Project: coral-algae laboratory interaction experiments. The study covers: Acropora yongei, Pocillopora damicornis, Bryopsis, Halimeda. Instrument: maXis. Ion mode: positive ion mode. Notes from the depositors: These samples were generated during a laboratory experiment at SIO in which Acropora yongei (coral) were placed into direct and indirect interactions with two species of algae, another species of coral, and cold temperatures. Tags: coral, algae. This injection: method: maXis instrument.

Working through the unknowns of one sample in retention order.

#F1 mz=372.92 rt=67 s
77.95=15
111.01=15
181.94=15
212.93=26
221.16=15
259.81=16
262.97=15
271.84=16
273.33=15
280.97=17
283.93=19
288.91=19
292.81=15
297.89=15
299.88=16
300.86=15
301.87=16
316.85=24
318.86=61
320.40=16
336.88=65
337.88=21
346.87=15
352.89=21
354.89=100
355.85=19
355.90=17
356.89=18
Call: Reads as inorganic or metal-containing ion. Confidence 0.65.

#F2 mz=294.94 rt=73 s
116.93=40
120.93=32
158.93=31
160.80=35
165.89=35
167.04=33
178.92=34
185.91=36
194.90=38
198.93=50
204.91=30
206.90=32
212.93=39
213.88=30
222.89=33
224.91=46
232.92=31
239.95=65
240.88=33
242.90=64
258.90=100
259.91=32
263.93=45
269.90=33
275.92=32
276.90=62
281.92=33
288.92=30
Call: Reads as inorganic or metal-containing ion. Confidence 0.65.

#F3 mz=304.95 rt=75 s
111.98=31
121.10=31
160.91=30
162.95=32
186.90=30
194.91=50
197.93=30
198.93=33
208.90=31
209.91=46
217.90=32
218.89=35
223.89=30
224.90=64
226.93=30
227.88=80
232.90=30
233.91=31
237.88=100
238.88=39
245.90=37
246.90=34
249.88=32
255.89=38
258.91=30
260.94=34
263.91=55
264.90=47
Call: Reads as inorganic or metal-containing ion. Confidence 0.65.

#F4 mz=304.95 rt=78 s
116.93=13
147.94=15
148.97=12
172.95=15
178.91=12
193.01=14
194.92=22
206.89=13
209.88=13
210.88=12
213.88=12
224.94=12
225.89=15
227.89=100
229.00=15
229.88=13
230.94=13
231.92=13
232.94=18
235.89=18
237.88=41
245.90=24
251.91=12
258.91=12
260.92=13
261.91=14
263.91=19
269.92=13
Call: Reads as inorganic or metal-containing ion. Confidence 0.65.

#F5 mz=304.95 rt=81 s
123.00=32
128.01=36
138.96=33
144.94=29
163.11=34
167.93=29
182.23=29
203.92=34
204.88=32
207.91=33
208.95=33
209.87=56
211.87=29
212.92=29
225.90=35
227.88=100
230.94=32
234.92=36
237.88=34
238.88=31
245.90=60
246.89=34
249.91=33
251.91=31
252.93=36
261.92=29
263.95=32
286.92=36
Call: Reads as inorganic or metal-containing ion. Confidence 0.65.

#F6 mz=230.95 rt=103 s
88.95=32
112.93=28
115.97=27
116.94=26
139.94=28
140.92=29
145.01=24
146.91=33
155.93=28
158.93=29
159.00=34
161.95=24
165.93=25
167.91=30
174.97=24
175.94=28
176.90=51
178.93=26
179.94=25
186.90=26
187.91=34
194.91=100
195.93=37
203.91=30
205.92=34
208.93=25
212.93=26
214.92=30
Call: Reads as inorganic or metal-containing ion. Confidence 0.65.

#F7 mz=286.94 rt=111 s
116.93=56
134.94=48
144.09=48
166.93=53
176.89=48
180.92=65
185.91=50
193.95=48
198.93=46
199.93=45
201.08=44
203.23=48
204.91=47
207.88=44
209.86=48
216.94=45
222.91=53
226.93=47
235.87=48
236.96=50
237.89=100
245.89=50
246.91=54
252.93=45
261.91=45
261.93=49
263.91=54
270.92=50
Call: Reads as inorganic or metal-containing ion. Confidence 0.65.

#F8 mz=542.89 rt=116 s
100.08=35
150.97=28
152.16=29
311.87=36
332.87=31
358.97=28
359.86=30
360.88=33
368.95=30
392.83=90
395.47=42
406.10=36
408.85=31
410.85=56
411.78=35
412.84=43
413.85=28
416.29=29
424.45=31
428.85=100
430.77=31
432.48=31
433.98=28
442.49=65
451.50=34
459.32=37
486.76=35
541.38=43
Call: Reads as inorganic or metal-containing ion. Confidence 0.65.

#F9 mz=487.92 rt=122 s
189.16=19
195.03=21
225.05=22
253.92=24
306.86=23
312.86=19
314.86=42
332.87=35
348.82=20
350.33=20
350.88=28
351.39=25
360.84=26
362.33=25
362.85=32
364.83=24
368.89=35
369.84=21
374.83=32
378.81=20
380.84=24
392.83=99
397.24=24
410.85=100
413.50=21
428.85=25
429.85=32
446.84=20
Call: Reads as inorganic or metal-containing ion. Confidence 0.65.

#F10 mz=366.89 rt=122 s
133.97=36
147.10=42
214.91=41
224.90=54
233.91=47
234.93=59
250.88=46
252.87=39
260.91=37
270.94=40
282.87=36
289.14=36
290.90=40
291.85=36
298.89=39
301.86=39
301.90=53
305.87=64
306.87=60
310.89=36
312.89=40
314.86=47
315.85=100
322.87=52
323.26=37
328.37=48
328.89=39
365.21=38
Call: Reads as inorganic or metal-containing ion. Confidence 0.65.

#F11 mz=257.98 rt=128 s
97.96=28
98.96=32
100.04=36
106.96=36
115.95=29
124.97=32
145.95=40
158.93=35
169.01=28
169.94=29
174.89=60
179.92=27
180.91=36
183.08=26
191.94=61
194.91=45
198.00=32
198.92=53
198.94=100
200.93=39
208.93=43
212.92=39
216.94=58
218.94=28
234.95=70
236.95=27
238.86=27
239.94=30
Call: Reads as inorganic or metal-containing ion. Confidence 0.65.

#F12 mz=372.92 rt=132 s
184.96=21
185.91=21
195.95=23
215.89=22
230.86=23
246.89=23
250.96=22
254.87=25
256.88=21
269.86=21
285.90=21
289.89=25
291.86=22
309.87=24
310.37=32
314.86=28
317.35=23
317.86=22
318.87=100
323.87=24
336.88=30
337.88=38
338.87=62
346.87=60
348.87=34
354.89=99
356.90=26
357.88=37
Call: Reads as inorganic or metal-containing ion. Confidence 0.65.

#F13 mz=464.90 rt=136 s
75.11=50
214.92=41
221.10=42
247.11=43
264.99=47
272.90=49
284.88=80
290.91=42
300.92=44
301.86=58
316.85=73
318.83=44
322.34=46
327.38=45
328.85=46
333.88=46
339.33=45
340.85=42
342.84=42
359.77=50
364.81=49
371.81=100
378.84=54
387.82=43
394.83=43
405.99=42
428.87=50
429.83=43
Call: Reads as inorganic or metal-containing ion. Confidence 0.65.

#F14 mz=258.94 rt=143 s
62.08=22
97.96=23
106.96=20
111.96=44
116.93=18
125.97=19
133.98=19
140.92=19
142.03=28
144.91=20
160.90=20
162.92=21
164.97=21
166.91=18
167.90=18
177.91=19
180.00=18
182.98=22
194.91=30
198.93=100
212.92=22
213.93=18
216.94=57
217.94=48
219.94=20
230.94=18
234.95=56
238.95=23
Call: Reads as inorganic or metal-containing ion. Confidence 0.65.

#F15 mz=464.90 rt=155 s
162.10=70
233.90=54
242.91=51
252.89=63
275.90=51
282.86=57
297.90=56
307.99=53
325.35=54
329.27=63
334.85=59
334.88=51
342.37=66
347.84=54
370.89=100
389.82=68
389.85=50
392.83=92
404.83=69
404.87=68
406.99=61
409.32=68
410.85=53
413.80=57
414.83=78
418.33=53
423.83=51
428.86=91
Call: Reads as inorganic or metal-containing ion. Confidence 0.65.
